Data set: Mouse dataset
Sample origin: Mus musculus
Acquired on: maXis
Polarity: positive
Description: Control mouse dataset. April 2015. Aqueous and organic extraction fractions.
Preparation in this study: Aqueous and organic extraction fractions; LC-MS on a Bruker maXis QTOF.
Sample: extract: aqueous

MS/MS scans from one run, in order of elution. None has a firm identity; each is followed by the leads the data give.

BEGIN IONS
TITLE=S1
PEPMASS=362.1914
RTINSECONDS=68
140.070 100 C7H10NO2+
132.102 46 C6H14NO2+
185.092 37 C8H13N2O3+
158.080 32 C7H12NO3+
203.102 31 C8H15N2O4+
233.152 29 C13H19N3O+•
102.056 26 C4H8NO2+
187.145 24 C9H19N2O2+
167.079 23
112.076 23 C6H10NO+
195.076 18 C9H11N2O3+
141.069 17 C11H9+
187.107 16 C8H15N2O3+
145.055 16
213.081 15
326.165 14
136.062 14 C7H8N2O+•
142.084 14
152.059 13
186.094 13
328.140 13
150.055 12 C8H8NO2+
144.079 12
215.137 12 C10H19N2O3+
140.044 11
185.046 11
217.134 11 C13H17N2O+
129.103 11
204.112 11
220.138 11
173.129 11 C8H17N2O2+
197.049 10
141.952 10
166.062 9 C7H8N3O2+
62.999 9
144.890 9
END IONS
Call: Ion C15H28N3O7+, likely [M+H]+ of C15H27N3O7; structure open. A better scan would help confirm this. Estimated probability 0.93.

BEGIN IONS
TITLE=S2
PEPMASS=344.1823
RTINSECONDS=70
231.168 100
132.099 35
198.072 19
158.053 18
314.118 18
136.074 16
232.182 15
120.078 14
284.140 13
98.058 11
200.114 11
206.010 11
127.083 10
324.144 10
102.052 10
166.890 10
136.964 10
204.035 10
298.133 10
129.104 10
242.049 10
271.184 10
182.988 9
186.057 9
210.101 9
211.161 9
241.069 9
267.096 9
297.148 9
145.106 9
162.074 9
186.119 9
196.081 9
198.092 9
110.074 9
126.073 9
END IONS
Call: Ion formula probably C15H26N3O6+. This ion alone may not settle the call.

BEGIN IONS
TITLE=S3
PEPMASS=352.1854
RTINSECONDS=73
182.081 100 C9H12NO3+
136.075 83 C8H10NO+
143.116 62
165.054 50 C9H9O3+
120.080 38
171.112 25 C8H15N2O2+
253.118 25 C12H17N2O4+ (loss of C5H9NO)
137.078 24
207.113 21 C11H15N2O2+
110.069 18
322.180 18
182.037 17
141.067 17
219.145 15
157.096 15 C7H13N2O2+
235.104 15
147.045 14
170.992 14 C4HN3O5+•
188.071 14 C11H10NO2+
169.058 13
267.130 13
272.066 12
240.133 12 C11H18N3O3+
116.070 12 C5H10NO2+
200.068 12 C9H12O5+•
341.222 11
186.038 11
191.041 11
195.087 11
201.075 11 C9H13O5+
244.138 11
146.030 10
208.023 10 C9H6NO5+
231.097 10 C9H15N2O5+
239.009 10
256.072 10
END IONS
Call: Ion formula probably C17H26N3O5+. Estimated probability 0.54.
Chance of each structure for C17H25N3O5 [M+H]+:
Gly-Leu-Tyr, CC(C)CC(NC(=O)CN)C(=O)NC(Cc1ccc(O)cc1)C(=O)O 0.23
Gly-Ile-Tyr, CCC(C)C(NC(=O)CN)C(=O)NC(Cc1ccc(O)cc1)C(=O)O 0.07
Val-Ala-Tyr, CC(NC(=O)C(N)C(C)C)C(=O)NC(Cc1ccc(O)cc1)C(=O)O 0.05
Leu-Gly-Tyr, CC(C)CC(N)C(=O)NCC(=O)NC(Cc1ccc(O)cc1)C(=O)O 0.03
Ala-Val-Tyr, CC(N)C(=O)NC(C(=O)NC(Cc1ccc(O)cc1)C(=O)O)C(C)C 0.03
not listed 0.59

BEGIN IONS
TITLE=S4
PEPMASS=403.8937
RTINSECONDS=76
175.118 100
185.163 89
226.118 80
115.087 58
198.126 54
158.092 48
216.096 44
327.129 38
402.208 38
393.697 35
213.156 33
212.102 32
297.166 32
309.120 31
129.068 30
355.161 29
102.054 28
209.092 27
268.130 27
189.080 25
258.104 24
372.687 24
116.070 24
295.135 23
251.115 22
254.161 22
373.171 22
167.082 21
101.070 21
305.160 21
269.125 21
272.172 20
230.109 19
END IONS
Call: By mass alone: 158.092 C6H12N3O2+, 116.070 C5H10NO2+, 115.087 C5H11N2O+, 101.070 C4H9N2O+. Formula: undetermined. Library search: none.

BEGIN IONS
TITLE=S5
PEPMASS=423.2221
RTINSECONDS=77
136.075 100 C8H10NO+
249.158 30 C14H21N2O2+
129.102 11
120.079 11
277.150 11 C10H21N4O5+
137.079 9
250.157 8
185.126 7
251.154 7 C17H19N2+
180.078 7
403.214 6
110.072 6 C5H8N3+
112.085 6
130.048 6
167.078 5
356.197 5
147.079 5 C10H11O+
204.133 5
119.050 5 C8H7O+
156.073 5
175.120 5
258.044 5
227.100 4 C5H15N4O6+
186.128 4 C13H16N+
251.119 4
278.163 4 C18H20N3+
234.126 4
223.110 4
275.116 4
371.731 4
202.067 4
295.187 4
337.128 4
390.464 4
125.065 4
209.049 4
END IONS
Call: Ion formula probably C20H31N4O6+. Estimated probability 0.54.
Chance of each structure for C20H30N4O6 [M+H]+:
Tyr-Leu-Gln, CC(C)CC(NC(=O)C(N)Cc1ccc(O)cc1)C(=O)NC(CCC(N)=O)C(=O)O 0.10
Tyr-Ile-Gln, CCC(C)C(NC(=O)C(N)Cc1ccc(O)cc1)C(=O)NC(CCC(N)=O)C(=O)O 0.05
Leu-Tyr-Gln, CC(C)CC(N)C(=O)NC(Cc1ccc(O)cc1)C(=O)NC(CCC(N)=O)C(=O)O 0.04
not listed 0.81

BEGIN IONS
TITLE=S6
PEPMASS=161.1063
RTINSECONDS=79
144.080 100 C10H10N+ (loss of NH3)
143.073 73 C10H9N+•
115.055 47 C9H7+ (loss of CH6N2)
155.059 25
117.070 23 C9H9+ (loss of CH4N2)
127.053 22
116.055 15
116.972 12
145.082 10
144.055 9
132.080 9 C9H10N+ (loss of CH3N)
121.027 8
118.065 8 C8H8N+ (loss of C2H5N)
141.059 8
146.066 7
91.055 7
147.059 7
97.940 7
101.947 7
120.057 7
67.925 7
102.049 7
95.048 7
103.039 7
120.079 7
112.996 6
144.921 6
144.862 6
118.926 5
145.058 5
146.148 5
120.970 5
END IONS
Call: [M+H]+ of C10H12N2, probably Tryptamine, NCCc1c[nH]c2ccccc12. Class: Indoles and derivatives. Estimated probability 0.79.
Chance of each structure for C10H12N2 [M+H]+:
Tryptamine, NCCc1c[nH]c2ccccc12 0.79
not listed 0.21

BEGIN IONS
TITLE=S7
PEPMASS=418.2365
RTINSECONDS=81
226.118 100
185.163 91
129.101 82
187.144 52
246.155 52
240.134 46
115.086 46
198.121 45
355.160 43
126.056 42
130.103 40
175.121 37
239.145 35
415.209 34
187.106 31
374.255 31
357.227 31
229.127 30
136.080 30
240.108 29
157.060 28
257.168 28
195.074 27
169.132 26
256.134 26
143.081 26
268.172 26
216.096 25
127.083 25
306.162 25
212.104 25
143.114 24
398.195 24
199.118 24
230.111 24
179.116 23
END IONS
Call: By mass alone: 157.060 C6H9N2O3+, 143.081 C6H11N2O2+, 126.056 C6H8NO2+, 115.086 C5H11N2O+. Formula: undetermined. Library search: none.

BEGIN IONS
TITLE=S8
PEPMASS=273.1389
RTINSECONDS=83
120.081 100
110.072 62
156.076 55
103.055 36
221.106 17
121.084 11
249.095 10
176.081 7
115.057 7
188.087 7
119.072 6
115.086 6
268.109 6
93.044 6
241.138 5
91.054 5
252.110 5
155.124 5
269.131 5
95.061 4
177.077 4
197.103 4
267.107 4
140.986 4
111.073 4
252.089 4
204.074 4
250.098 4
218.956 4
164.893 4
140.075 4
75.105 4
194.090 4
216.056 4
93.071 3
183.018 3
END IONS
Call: By mass alone: 156.076 C6H10N3O2+, 115.086 C5H11N2O+, 103.055 C8H7+. Formula: undetermined. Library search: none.

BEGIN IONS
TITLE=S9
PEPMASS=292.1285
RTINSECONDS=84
188.070 100 C11H10NO2+
146.059 53 C9H8NO+
120.080 33
159.091 27 C10H11N2+
144.080 17 C10H10N+
189.073 16
170.059 14
147.042 13 C7H5N3O+•
118.064 12 C8H8N+
136.074 12
186.093 12
253.163 9
132.079 9
166.083 9
117.055 6 C5H9O3+
129.104 6
133.083 6
232.093 6
246.125 5
130.065 4 C9H8N+
272.138 4
254.167 4
145.084 4
205.094 4
183.088 4
155.084 4
147.067 3
199.085 3
271.191 3
209.094 3
149.061 3
160.073 3
169.077 3
177.105 3
103.052 3
143.111 2
END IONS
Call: [M+H]+ of C14H17N3O4; a weak lead is NC(CO)C(=O)NC(Cc1c[nH]c2ccccc12)C(=O)O or something close to it. Estimated probability 0.64.
Chance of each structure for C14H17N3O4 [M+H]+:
NC(CO)C(=O)NC(Cc1c[nH]c2ccccc12)C(=O)O 0.64
not listed 0.36

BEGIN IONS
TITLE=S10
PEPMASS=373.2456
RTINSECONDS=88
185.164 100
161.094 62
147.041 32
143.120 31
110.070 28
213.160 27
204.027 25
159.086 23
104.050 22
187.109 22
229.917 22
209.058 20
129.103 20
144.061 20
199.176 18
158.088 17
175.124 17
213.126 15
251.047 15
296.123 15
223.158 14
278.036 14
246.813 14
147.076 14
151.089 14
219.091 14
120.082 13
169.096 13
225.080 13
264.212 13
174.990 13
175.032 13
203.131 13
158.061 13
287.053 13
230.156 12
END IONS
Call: By mass alone: 147.076 C5H11N2O3+, 104.050 C7H6N+. Formula: undetermined. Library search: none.

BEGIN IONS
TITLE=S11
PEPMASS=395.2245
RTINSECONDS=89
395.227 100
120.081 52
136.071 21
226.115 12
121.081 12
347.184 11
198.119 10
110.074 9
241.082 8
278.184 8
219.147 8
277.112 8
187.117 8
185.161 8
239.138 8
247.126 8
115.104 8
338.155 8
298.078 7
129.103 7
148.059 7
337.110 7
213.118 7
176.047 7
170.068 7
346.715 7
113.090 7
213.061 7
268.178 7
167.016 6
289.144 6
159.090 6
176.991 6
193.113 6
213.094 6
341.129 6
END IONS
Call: Formula: undetermined. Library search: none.

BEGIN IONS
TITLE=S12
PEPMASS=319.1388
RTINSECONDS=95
188.070 100 C11H10NO2+
146.061 72
130.066 55 C9H8N+
169.074 29
159.091 27 C10H11N2+
118.065 26 C8H8N+
243.072 21
182.055 18 C7H8N3O3+
239.082 18 C14H11N2O2+ (loss of CH8N2O2)
170.057 17
154.058 17
225.066 15 C13H9N2O2+ (loss of C2H10N2O2)
131.070 15
171.093 14
260.096 14
189.074 12
205.108 11 C10H13N4O+
144.083 11
285.082 10
132.079 10
211.141 10
226.099 10
197.135 10
129.105 9
199.093 9
226.047 8
256.112 8
253.161 8
156.075 8
212.096 8
142.066 8
215.077 8 C7H11N4O4+
304.076 7
152.029 7
215.133 7
221.073 7
END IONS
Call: [M+H]+ of C15H18N4O4; probably Asn-Trp, NC(=O)CC(N)C(=O)NC(Cc1c[nH]c2ccccc12)C(=O)O or a near isomer. Class: Carboxylic acids and derivatives. Estimated probability 0.71.
Chance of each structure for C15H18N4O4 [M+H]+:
Asn-Trp, NC(=O)CC(N)C(=O)NC(Cc1c[nH]c2ccccc12)C(=O)O 0.71
not listed 0.29

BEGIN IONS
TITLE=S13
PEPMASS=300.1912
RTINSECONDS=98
141.103 100 C7H13N2O+
169.098 43 C8H13N2O2+
132.103 22
129.102 18
203.137 17
157.133 17 C8H17N2O+
110.072 12 C5H8N3+
142.105 12
138.063 10
234.998 10
119.048 9
204.106 8
112.086 8 C5H10N3+
244.131 6
181.107 6
123.089 6
165.052 6
261.161 6
273.098 6
175.116 6
201.112 6 C10H17O4+ (loss of C4H9N3)
140.080 5
130.073 5
103.056 5
110.025 5
137.071 5 C7H9N2O+
166.903 5
168.997 5
182.081 5 C9H12NO3+
210.052 5
109.101 5 C8H13+
161.081 5 C7H13O4+
108.050 5
143.170 5
257.894 5
242.892 5
END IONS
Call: Ion C14H26N3O4+, likely [M+H]+ of C14H25N3O4; structure open. A better scan would help confirm this. Estimated probability 0.74.
Chance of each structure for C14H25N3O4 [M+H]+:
Pro-Ala-Ile, CCC(C)C(NC(=O)C(C)NC(=O)C1CCCN1)C(=O)O 0.17
not listed 0.83

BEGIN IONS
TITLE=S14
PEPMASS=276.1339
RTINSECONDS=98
188.069 100 C11H10NO2+ (loss of C3H8N2O)
146.059 85 C9H8NO+
144.079 28
170.058 17
159.091 16 C10H11N2+
189.071 16
118.065 16 C8H8N+
132.083 14
143.074 11
115.052 11
130.062 9
205.097 9 C11H13N2O2+ (loss of C3H5NO)
160.089 9
133.084 8
154.985 8
147.061 7
145.084 6
139.928 6
200.106 6 C13H14NO+ (loss of CH4N2O2)
171.065 5
142.068 5
195.098 5
158.110 5
186.108 5
98.975 5
164.061 5
162.926 5
251.080 5
111.054 5
161.027 5
158.088 5
201.078 5
167.016 5
127.121 4
165.026 4
223.039 4
END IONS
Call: [M+H]+ of C14H17N3O3; a weak lead is Alanyl-tryptophan, CC(N)C(=O)NC(Cc1c[nH]c2ccccc12)C(=O)O or something close to it. Class: Carboxylic acids and derivatives. Estimated probability 0.68.
Chance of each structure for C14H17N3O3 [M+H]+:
Alanyl-tryptophan, CC(N)C(=O)NC(Cc1c[nH]c2ccccc12)C(=O)O 0.68
not listed 0.32

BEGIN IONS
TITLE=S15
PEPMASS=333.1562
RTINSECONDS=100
188.070 100 C11H10NO2+
315.145 30 C16H19N4O3+ (loss of H2O)
270.125 27 C15H16N3O2+ (loss of CH5NO2)
130.066 26
146.059 26 C9H8NO+
132.081 20 C9H10N+
159.090 17
269.140 15 C15H17N4O+ (loss of CH2O2 + H2O)
189.073 14
170.058 13
205.096 11 C11H13N2O2+
225.100 11 C11H15NO4+•
101.070 10 C4H9N2O+
144.078 9
131.072 8
197.097 8
129.100 8
142.059 8
139.051 7 C6H7N2O2+
187.084 7
229.093 7 C8H13N4O4+
173.126 7
112.086 7 C5H10N3+
208.092 6
331.212 6
152.077 6
226.031 5
169.071 5
212.006 5
204.049 5
253.095 5
182.095 5 C13H12N+
226.118 5 C10H16N3O3+
178.081 5 C5H12N3O4+
272.164 5
152.039 5
END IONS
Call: [M+H]+ of C16H20N4O4; a weak lead is Glutaminyl-tryptophan, NC(=O)CCC(N)C(=O)NC(Cc1c[nH]c2ccccc12)C(=O)O or something close to it. Class: Carboxylic acids and derivatives. Estimated probability 0.59.
Chance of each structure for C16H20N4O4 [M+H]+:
Glutaminyl-tryptophan, NC(=O)CCC(N)C(=O)NC(Cc1c[nH]c2ccccc12)C(=O)O 0.59
NC(=O)C(N)CCC(=O)NC(Cc1c[nH]c2ccccc12)C(=O)O 0.04
not listed 0.37

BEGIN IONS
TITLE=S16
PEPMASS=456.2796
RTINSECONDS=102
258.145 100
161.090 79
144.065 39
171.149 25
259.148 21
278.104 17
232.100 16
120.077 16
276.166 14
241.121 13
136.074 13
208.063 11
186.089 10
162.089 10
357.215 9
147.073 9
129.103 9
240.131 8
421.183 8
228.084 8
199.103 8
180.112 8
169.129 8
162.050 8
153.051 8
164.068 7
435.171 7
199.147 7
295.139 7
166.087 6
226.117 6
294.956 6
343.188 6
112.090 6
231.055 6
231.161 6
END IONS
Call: By mass alone: 166.087 C9H12NO2+, 144.065 C6H10NO3+. Formula: undetermined. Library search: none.
